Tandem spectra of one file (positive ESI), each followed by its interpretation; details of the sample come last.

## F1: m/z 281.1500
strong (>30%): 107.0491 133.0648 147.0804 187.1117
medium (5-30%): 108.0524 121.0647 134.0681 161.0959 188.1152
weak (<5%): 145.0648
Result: Candidate ion formulas, none certain: C14H21N2O4+ 0.34. RT 2.7 min.

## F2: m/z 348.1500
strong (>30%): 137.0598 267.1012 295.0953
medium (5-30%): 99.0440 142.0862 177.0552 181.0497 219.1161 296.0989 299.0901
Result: Not annotated. RT 2.8 min.

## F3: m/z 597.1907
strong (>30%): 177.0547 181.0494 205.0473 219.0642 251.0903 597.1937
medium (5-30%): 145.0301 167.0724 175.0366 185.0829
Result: Not annotated. RT 2.8 min.

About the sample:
Sample origin: Homo sapiens
MS platform: Q Exactive
Preparation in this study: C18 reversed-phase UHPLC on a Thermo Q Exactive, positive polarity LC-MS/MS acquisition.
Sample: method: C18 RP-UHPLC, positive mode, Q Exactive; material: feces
Dataset: ONR HumanStudy
